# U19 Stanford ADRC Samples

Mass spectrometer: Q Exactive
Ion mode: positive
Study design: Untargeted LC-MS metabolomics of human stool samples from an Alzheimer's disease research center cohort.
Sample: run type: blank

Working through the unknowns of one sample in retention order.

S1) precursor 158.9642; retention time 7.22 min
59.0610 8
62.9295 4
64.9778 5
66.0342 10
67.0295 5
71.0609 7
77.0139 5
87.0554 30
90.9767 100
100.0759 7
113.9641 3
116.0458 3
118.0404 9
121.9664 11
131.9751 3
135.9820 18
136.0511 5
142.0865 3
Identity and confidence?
Reads as inorganic or metal-containing ion. This scan alone may not settle the call.

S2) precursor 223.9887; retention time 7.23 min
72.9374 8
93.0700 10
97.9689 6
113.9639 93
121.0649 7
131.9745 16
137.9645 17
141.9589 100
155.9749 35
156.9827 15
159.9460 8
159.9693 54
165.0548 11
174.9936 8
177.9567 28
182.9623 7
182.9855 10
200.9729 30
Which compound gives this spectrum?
Reads as inorganic or metal-containing ion.

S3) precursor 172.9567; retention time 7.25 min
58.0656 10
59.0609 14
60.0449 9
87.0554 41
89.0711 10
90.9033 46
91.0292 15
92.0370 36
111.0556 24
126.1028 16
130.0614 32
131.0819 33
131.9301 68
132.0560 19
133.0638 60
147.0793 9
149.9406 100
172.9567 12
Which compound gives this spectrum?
Likely iron adduct ion: FeC4H6N2Cl+.

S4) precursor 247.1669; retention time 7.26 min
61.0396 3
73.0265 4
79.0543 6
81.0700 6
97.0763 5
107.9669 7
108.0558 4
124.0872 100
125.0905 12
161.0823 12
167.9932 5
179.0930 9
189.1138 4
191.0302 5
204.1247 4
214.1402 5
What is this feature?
Composition C12H19N6+; not identified further. This scan alone may not settle the call.
Assigned peaks: 79.0543 C6H7+ loss of C6H12N6; 81.0700 C6H9+ loss of C6H10N6; 97.0763 C5H9N2+ loss of C7H10N4; 108.0558 C5H6N3+ loss of C7H13N3; 124.0872 C6H10N3+ loss of C6H9N3; 161.0823 C8H9N4+ loss of C4H10N2; 189.1138 C10H13N4+ loss of C2H6N2; 204.1247 C10H14N5+ loss of C2H5N

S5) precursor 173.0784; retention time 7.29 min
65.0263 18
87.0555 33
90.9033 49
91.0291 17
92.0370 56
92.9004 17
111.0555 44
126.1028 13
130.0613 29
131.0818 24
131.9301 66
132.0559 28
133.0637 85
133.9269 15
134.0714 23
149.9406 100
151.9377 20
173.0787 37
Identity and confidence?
Small ions: 134.0714 C7H8N3+, 131.0818 C5H11N2O2+, 111.0555 C5H7N2O+, 91.0291 C5H3N2+.

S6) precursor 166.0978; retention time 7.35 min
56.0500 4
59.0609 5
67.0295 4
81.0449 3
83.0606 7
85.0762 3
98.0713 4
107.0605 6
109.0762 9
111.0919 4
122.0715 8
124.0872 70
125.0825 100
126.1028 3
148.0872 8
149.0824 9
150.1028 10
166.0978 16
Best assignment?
Composition C8H12N3O+; not identified further. This scan alone may not settle the call.

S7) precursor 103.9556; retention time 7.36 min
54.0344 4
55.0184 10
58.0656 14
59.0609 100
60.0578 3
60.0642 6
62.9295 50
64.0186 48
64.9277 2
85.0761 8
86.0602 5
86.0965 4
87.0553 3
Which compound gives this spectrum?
Unassigned.

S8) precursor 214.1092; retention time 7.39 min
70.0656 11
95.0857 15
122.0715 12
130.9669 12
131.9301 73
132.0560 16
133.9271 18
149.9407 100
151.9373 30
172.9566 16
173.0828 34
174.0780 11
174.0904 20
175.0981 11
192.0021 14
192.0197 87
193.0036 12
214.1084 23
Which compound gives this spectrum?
Ion formula probably C11H12N5+. Another ion of the same compound would help confirm this. Some main peaks are unassigned, so the spectrum may be mixed.
